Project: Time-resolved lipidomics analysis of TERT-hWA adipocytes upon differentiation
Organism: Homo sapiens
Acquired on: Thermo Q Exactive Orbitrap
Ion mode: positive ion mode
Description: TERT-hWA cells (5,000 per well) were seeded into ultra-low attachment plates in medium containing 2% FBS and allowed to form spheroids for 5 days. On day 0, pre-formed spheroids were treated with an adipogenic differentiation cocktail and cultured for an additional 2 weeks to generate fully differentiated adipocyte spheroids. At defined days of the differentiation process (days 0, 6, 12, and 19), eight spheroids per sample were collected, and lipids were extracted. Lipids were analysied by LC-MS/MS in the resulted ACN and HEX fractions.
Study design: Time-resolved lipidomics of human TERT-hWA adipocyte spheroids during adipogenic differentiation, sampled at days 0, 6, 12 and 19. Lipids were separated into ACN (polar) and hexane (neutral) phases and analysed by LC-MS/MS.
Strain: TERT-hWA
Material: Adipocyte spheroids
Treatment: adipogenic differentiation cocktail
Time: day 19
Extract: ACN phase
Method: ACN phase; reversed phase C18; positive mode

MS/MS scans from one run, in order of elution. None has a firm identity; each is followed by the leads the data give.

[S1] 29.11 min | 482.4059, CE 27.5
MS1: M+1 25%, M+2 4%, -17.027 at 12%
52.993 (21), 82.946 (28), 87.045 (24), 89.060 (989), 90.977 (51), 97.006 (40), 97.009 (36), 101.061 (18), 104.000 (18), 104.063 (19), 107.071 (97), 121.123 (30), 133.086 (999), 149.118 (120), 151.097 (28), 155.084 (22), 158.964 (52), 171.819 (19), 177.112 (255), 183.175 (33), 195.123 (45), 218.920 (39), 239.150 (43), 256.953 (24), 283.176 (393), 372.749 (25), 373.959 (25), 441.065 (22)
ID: C25H56NO7+; most likely C25H52O7 as [M+NH4]+. No structure assigned. (p = 0.90).
Ranked candidates for C25H52O7 [M+NH4]+: CCCCCCCCCCCCCOCCOCCOCCOCCOCCOCCO: 0.27 | CCCCCCCCCCCC(C)OCCOCCOCCOCCOCCOCCO (in silico): 0.08 | something else: 0.65
Peak formulas, by exact mass: 107.071: C4H11O3+ | 149.118: C7H17O3+ | 195.123: C8H19O5+ | 239.150: C10H23O6+ | 283.176: C12H27O7+

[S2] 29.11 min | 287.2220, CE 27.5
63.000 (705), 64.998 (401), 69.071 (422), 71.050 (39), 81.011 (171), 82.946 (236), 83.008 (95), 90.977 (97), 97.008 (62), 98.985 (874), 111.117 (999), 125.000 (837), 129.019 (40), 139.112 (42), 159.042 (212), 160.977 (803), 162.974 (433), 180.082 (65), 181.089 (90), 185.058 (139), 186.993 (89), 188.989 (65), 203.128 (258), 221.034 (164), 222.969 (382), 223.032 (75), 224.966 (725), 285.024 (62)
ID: C16H31O4+; most likely C16H30O4 as [M+H]+. No structure assigned. Much of the strong signal is not assigned to this ion. The spectrum may be mixed.

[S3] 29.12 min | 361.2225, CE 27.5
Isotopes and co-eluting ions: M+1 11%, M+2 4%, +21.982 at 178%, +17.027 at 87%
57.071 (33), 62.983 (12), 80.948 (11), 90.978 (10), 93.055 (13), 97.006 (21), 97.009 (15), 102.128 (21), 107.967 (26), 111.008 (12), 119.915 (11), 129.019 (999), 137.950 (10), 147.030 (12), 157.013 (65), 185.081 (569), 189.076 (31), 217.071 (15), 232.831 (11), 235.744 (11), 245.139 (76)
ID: [M+H]+ of C18H32O7, probably Tributyl citrate, CCCCOC(=O)CC(O)(CC(=O)OCCCC)C(=O)OCCCC. Class: Carboxylic acids and derivatives. (p = 0.83).
Ranked candidates for C18H32O7 [M+H]+: Tributyl citrate, CCCCOC(=O)CC(O)(CC(=O)OCCCC)C(=O)OCCCC: 0.83 | tris(2-methylpropyl) 2-hydroxypropane-1,2,3-tricarboxylate, CC(C)COC(=O)CC(O)(CC(=O)OCC(C)C)C(=O)OCC(C)C: 0.05 | something else: 0.12
Peak formulas, by exact mass: 129.019: C5H5O4+ | 157.013: C6H5O5+ | 185.081: C9H13O4+ | 245.139: C12H21O5+ (*C(O)(CC(=O)OCCCC)C(=O)OCCCC)

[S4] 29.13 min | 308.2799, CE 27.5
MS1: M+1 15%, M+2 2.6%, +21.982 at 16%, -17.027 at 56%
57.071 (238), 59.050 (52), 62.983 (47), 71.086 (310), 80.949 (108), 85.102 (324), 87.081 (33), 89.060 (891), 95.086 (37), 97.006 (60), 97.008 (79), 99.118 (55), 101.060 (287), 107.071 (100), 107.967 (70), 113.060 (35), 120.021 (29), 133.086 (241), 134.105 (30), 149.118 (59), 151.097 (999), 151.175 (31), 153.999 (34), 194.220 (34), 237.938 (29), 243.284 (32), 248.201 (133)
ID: Tentatively 2-[2-(2-decoxyethoxy)ethoxy]ethanol, CCCCCCCCCCOCCOCCOCCO or a related isomer (C16H34O4, [M+NH4]+). Class: Organooxygen compounds. (p = 0.51).
Ranked candidates for C16H34O4 [M+NH4]+: 2-[2-(2-decoxyethoxy)ethoxy]ethanol, CCCCCCCCCCOCCOCCOCCO: 0.39 | 2-[2-(2-decan-2-yloxyethoxy)ethoxy]ethanol, CCCCCCCCC(C)OCCOCCOCCO: 0.18 | something else: 0.43
Peak formulas, by exact mass: 57.071: C4H9+ | 59.050: C3H7O+ | 71.086: C5H11+ | 85.102: C6H13+ | 99.118: C7H15+ | 101.060: C5H9O2+ | 107.071: C4H11O3+ | 149.118: C7H17O3+ | 151.097: C6H15O4+

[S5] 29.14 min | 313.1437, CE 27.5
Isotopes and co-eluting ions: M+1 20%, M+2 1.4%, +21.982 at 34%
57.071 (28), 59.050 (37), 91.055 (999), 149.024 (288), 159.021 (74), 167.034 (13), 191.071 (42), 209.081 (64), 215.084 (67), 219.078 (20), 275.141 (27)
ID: Likely Benzyl butyl phthalate, CCCCOC(=O)c1ccccc1C(=O)OCc1ccccc1 or a close isomer (C19H20O4, [M+H]+). Class: Benzene and substituted derivatives. (p = 0.83).
Ranked candidates for C19H20O4 [M+H]+: Benzyl butyl phthalate, CCCCOC(=O)c1ccccc1C(=O)OCc1ccccc1: 0.83 | something else: 0.17
Peak formulas, by exact mass: 91.055: C7H7+ | 149.024: C8H5O3+ | 191.071: C11H11O3+ | 209.081: C11H13O4+

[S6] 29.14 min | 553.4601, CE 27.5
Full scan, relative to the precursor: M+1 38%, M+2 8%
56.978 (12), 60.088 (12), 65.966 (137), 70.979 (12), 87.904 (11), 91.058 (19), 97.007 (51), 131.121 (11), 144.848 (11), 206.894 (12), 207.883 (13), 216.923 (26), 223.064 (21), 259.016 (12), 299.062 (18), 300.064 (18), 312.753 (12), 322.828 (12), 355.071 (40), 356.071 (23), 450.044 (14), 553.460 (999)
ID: The ion is C35H62NaO3+. This ion alone may not settle the call.

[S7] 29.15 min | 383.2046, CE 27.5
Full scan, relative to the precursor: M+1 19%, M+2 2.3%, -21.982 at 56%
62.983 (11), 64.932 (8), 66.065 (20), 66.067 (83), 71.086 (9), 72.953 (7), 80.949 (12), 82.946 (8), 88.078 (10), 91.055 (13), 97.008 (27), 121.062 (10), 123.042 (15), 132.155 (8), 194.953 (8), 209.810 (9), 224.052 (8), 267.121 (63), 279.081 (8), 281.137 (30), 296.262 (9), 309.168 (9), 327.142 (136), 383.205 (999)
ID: [M+Na]+ of C18H32O7, probably Tributyl citrate, CCCCOC(=O)CC(O)(CC(=O)OCCCC)C(=O)OCCCC. Class: Carboxylic acids and derivatives. (p = 0.71).
Ranked candidates for C18H32O7 [M+Na]+: Tributyl citrate, CCCCOC(=O)CC(O)(CC(=O)OCCCC)C(=O)OCCCC: 0.71 | something else: 0.29
Peak formulas, by exact mass: 71.086: C5H11+ | 91.055: C7H7+ | 121.062: C6H10NaO+ | 123.042: C5H8NaO2+ | 267.121: C12H20NaO5+ | 281.137: C13H22NaO5+ | 309.168: C15H26NaO5+ (C3H6O2 lost) | 327.142: C14H24NaO7+ (C4H8 lost) | 383.205: C18H32NaO7+ precursor

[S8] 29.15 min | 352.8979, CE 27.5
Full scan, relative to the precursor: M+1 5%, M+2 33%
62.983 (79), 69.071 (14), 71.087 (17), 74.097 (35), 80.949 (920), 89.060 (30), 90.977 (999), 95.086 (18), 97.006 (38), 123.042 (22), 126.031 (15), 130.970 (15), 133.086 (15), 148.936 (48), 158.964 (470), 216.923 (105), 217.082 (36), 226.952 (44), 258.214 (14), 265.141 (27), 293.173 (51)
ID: Reads as inorganic or metal-containing ion. (p = 0.80)
